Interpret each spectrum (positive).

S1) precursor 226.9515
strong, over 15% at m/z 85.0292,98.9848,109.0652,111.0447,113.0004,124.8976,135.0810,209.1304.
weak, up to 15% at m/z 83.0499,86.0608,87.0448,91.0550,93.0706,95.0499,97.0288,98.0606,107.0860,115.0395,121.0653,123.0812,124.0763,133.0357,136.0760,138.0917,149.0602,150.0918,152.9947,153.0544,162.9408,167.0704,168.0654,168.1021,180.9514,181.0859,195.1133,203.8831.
Likely inorganic or metal-containing ion. This scan alone may not settle the call. Confidence 0.78. Retention time: 0.6 min.

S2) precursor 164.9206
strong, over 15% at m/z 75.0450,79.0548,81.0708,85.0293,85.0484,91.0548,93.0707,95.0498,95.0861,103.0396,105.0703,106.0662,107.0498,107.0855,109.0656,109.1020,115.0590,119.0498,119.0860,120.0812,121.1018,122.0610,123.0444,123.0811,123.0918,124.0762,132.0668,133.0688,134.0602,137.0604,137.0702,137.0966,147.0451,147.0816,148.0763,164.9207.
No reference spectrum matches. Formula: undetermined. Retention time: 0.6 min.

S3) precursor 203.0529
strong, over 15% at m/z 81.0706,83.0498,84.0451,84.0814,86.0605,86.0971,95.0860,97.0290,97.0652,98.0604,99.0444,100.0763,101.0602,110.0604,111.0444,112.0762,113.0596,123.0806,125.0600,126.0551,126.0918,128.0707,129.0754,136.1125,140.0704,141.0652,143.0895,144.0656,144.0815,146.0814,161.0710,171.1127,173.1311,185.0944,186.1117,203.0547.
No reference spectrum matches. Formula: undetermined. Small ions: 110.0604 C6H8NO+, 101.0602 C5H9O2+, 98.0604 C5H8NO+, 84.0451 C4H6NO+. Retention time: 0.6 min.

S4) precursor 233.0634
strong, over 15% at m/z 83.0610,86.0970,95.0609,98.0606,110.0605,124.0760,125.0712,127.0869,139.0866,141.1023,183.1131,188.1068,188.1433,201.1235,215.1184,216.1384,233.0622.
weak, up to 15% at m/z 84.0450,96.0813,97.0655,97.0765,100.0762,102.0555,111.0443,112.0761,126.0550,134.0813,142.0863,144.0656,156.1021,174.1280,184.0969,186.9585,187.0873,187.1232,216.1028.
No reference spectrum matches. Formula: undetermined. Small ions: 125.0712 C6H9N2O+, 112.0761 C6H10NO+, 110.0605 C6H8NO+, 102.0555 C4H8NO2+, 98.0606 C5H8NO+, 97.0765 C5H9N2+, 95.0609 C5H7N2+, 84.0450 C4H6NO+, 83.0610 C4H7N2+. Retention time: 0.6 min.

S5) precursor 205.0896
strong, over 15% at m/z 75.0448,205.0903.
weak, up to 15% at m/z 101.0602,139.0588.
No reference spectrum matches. Tentative formulas, best first: C9H17O3S+ 0.68. Under C9H17O3S+: assigned ions: 139.0588 C8H11S+, 101.0602 C5H9O2+, 75.0448 C3H7O2+. Retention time: 0.6 min.

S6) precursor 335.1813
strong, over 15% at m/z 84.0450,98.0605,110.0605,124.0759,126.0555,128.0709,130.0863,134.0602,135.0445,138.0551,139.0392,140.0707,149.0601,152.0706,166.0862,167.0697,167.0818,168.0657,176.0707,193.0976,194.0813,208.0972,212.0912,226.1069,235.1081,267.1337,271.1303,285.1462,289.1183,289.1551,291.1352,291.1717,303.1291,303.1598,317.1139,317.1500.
Tentative composition C14H27N2O7+. This ion alone may not settle the call. Confidence 0.68. Retention time: 0.6 min.
Peak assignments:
  84.0450: C4H6NO+
  98.0605: C5H8NO+
  110.0605: C6H8NO+
  124.0759: C7H10NO+
  126.0555: C6H8NO2+
  128.0709: C6H10NO2+
  130.0863: C6H12NO2+
  134.0602: C8H8NO+
  135.0445: C8H7O2+
  138.0551: C7H8NO2+
  139.0392: C7H7O3+
  140.0707: C7H10NO2+
  149.0601: C9H9O2+
  152.0706: C8H10NO2+
  166.0862: C9H12NO2+
  167.0818: C8H11N2O2+
  168.0657: C8H10NO3+
  176.0707: C10H10NO2+
  208.0972: C11H14NO3+
  235.1081: C12H15N2O3+
  271.1303: C12H19N2O5+ (loss of C2H8O2)
  285.1462: C13H21N2O5+ (loss of CH6O2)

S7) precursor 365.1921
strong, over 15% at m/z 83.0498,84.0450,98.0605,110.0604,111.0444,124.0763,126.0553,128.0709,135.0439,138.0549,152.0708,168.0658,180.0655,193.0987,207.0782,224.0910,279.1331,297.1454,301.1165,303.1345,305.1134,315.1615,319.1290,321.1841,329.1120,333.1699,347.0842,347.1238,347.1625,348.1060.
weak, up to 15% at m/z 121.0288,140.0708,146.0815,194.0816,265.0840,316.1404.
Tentative composition C15H29N2O8+. This ion alone may not settle the call. Confidence 0.62. Retention time: 0.6 min.
Peak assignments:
  83.0498: C5H7O+
  84.0450: C4H6NO+
  98.0605: C5H8NO+
  110.0604: C6H8NO+
  111.0444: C6H7O2+
  121.0288: C7H5O2+
  124.0763: C7H10NO+
  126.0553: C6H8NO2+
  128.0709: C6H10NO2+
  135.0439: C8H7O2+
  138.0549: C7H8NO2+
  140.0708: C7H10NO2+
  146.0815: C6H12NO3+
  152.0708: C8H10NO2+
  168.0658: C8H10NO3+
  180.0655: C9H10NO3+
  193.0987: C10H13N2O2+
  194.0816: C10H12NO3+
  297.1454: C14H21N2O5+ (loss of CH8O3)
  301.1165: C13H19NO7+•
  316.1404: C14H22NO7+ (loss of CH7NO)

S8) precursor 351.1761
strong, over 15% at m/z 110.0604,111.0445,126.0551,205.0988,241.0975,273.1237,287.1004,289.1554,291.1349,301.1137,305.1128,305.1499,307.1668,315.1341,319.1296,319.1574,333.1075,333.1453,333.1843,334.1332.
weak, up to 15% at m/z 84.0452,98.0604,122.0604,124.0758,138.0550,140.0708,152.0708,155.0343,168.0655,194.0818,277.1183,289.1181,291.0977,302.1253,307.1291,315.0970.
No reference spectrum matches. Formula: undetermined. Small ions: 122.0604 C7H8NO+, 111.0445 C6H7O2+, 110.0604 C6H8NO+, 98.0604 C5H8NO+, 84.0452 C4H6NO+. Retention time: 0.6 min.

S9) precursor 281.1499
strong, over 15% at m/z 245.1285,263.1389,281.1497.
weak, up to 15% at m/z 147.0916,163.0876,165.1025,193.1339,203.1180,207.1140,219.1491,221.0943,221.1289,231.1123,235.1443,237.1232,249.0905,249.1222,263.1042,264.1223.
The ion is C14H21N2O4+. Retention time: 0.6 min.

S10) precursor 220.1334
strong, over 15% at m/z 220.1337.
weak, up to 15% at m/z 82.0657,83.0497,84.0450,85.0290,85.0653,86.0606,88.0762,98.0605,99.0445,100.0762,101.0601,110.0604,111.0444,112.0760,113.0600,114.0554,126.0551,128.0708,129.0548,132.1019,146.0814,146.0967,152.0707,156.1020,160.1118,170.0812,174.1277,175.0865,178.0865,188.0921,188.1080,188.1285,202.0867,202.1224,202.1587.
C13H18NO2+; most likely C13H17NO2 as [M+H]+. No structure assigned. Confidence 0.78. Retention time: 0.6 min.
Peak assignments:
  82.0657: C5H8N+
  83.0497: C5H7O+
  84.0450: C4H6NO+
  85.0290: C4H5O2+
  85.0653: C5H9O+
  86.0606: C4H8NO+
  88.0762: C4H10NO+
  98.0605: C5H8NO+
  99.0445: C5H7O2+
  100.0762: C5H10NO+
  101.0601: C5H9O2+
  110.0604: C6H8NO+
  111.0444: C6H7O2+
  112.0760: C6H10NO+
  113.0600: C6H9O2+
  114.0554: C5H8NO2+
  126.0551: C6H8NO2+ (loss of C7H10)
  128.0708: C6H10NO2+ (loss of C7H8)
  132.1019: C6H14NO2+ (loss of C7H4)
  146.0967: C10H12N+ (loss of C3H6O2)
  152.0707: C8H10NO2+ (loss of C5H8)
  156.1020: C8H14NO2+ (loss of C5H4)
  160.1118: C11H14N+ (loss of C2H4O2)
  174.1277: C12H16N+ (loss of CH2O2)
  178.0865: C10H12NO2+ (loss of C3H6)
  188.1080: C12H14NO+ (loss of CH4O)
  220.1337: C13H18NO2+ (precursor)

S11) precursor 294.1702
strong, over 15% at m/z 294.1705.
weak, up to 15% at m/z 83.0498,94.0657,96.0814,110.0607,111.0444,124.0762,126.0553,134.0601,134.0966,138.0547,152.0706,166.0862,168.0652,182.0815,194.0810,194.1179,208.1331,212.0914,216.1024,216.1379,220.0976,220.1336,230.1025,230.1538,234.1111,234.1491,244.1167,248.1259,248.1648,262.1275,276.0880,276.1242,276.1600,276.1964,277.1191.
Tentative composition C16H24NO4+. Confidence 0.54. Retention time: 0.7 min.
Peak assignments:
  83.0498: C5H7O+
  94.0657: C6H8N+
  96.0814: C6H10N+
  110.0607: C6H8NO+
  111.0444: C6H7O2+
  124.0762: C7H10NO+
  126.0553: C6H8NO2+
  134.0601: C8H8NO+
  134.0966: C9H12N+
  138.0547: C7H8NO2+
  152.0706: C8H10NO2+
  166.0862: C9H12NO2+
  168.0652: C8H10NO3+
  182.0815: C9H12NO3+
  194.0810: C10H12NO3+
  194.1179: C11H16NO2+
  208.1331: C12H18NO2+ (loss of C4H6O2)
  216.1024: C13H14NO2+ (loss of C3H10O2)
  220.0976: C12H14NO3+ (loss of C4H10O)
  220.1336: C13H18NO2+ (loss of C3H6O2)
  230.1538: C15H20NO+ (loss of CH2O2 + H2O)
  234.1491: C14H20NO2+ (loss of C2H4O2)
  248.1648: C15H22NO2+ (loss of CH2O2)
  276.1600: C16H22NO3+ (loss of H2O)
  294.1705: C16H24NO4+ (precursor)

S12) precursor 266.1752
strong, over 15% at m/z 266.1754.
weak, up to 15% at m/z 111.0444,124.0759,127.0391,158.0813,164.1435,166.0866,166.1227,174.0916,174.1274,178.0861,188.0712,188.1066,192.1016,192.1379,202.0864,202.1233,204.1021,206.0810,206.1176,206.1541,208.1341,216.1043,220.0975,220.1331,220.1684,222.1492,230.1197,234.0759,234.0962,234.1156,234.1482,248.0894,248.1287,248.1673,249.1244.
Tentative composition C15H24NO3+. Retention time: 0.7 min.

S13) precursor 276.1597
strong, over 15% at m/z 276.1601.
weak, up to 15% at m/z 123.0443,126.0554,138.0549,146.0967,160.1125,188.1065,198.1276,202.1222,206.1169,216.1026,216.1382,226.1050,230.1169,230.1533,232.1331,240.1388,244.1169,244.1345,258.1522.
The ion is C16H22NO3+. Confidence 1.00. Retention time: 0.7 min.
Possible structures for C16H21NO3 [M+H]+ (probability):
  O=C1CC2=C(CCCN3CCC4=CCC(O)CC423)CO1, p=0.06
  Annotine, CC12CC34C5CCCN3CC=CC4(O)C1CC5OC2=O, p=0.06
  Annotinine, CC1CC23C4CCCN2CC2OC2C13C1CC4OC1=O, p=0.06
  other, p=0.82
Peak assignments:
  123.0443: C7H7O2+
  126.0554: C6H8NO2+
  138.0549: C7H8NO2+
  146.0967: C10H12N+
  160.1125: C11H14N+
  198.1276: C14H16N+ (loss of C2H6O3)
  216.1026: C13H14NO2+ (loss of C3H8O)
  216.1382: C14H18NO+ (loss of C2H4O2)
  232.1331: C14H18NO2+ (loss of C2H4O)
  240.1388: C16H18NO+ (loss of 2 H2O)
  244.1345: C15H18NO2+ (loss of CH4O)
  276.1601: C16H22NO3+ (precursor)

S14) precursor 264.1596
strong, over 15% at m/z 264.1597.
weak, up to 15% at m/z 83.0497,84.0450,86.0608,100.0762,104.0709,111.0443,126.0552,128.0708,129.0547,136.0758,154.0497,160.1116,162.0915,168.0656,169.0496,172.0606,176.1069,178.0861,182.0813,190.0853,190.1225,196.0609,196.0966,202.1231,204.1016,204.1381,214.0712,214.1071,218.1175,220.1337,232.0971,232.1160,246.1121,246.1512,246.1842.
Tentative composition C15H22NO3+. Confidence 0.69. Retention time: 0.7 min.
Peak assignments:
  83.0497: C5H7O+
  84.0450: C4H6NO+
  86.0608: C4H8NO+
  100.0762: C5H10NO+
  104.0709: C4H10NO2+
  111.0443: C6H7O2+
  126.0552: C6H8NO2+
  128.0708: C6H10NO2+
  129.0547: C6H9O3+
  136.0758: C8H10NO+
  154.0497: C7H8NO3+
  162.0915: C10H12NO+
  168.0656: C8H10NO3+ (loss of C7H12)
  176.1069: C11H14NO+ (loss of C4H8O2)
  178.0861: C10H12NO2+ (loss of C5H10O)
  182.0813: C9H12NO3+ (loss of C6H10)
  190.1225: C12H16NO+ (loss of C3H6O2)
  196.0966: C10H14NO3+ (loss of C5H8)
  202.1231: C13H16NO+ (loss of C2H6O2)
  204.1381: C13H18NO+ (loss of C2H4O2)
  218.1175: C13H16NO2+ (loss of C2H6O)
  220.1337: C13H18NO2+ (loss of C2H4O)
  264.1597: C15H22NO3+ (precursor)

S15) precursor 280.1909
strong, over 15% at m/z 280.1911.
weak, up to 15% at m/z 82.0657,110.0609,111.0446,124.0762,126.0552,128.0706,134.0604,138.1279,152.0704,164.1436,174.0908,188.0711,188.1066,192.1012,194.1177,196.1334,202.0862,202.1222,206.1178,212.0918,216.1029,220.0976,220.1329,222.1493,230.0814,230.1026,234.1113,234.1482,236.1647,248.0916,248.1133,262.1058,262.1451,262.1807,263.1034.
Tentative composition C16H26NO3+. This ion alone may not settle the call. Retention time: 0.7 min.

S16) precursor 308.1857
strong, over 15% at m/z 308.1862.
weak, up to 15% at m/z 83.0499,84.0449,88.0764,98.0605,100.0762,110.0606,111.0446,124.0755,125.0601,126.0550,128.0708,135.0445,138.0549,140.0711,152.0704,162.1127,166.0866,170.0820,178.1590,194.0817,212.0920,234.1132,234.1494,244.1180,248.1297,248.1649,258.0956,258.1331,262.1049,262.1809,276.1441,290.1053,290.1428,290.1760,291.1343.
C17H26NO4+; most likely C17H25NO4 as [M+H]+. No structure assigned. This scan alone may not settle the call. Confidence 0.74. Retention time: 0.7 min.
Peak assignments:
  83.0499: C5H7O+
  84.0449: C4H6NO+
  88.0764: C4H10NO+
  98.0605: C5H8NO+
  100.0762: C5H10NO+
  110.0606: C6H8NO+
  111.0446: C6H7O2+
  124.0755: C7H10NO+
  125.0601: C7H9O2+
  126.0550: C6H8NO2+
  128.0708: C6H10NO2+
  135.0445: C8H7O2+
  138.0549: C7H8NO2+
  140.0711: C7H10NO2+
  152.0704: C8H10NO2+
  162.1127: C7H16NO3+
  166.0866: C9H12NO2+
  170.0820: C8H12NO3+
  178.1590: C12H20N+
  194.0817: C10H12NO3+
  212.0920: C10H14NO4+ (loss of C7H12)
  234.1132: C13H16NO3+ (loss of C4H10O)
  234.1494: C14H20NO2+ (loss of C3H6O2)
  248.1297: C14H18NO3+ (loss of C3H8O)
  248.1649: C15H22NO2+ (loss of C2H4O2)
  262.1809: C16H24NO2+ (loss of CH2O2)
  290.1760: C17H24NO3+ (loss of H2O)
  308.1862: C17H26NO4+ (precursor)

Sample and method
Source given for the study: environmental samples
Mass spectrometer: Q Exactive
Preparation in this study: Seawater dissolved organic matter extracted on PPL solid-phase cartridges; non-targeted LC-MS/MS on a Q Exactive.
Extract: PPL solid-phase extraction
Setting: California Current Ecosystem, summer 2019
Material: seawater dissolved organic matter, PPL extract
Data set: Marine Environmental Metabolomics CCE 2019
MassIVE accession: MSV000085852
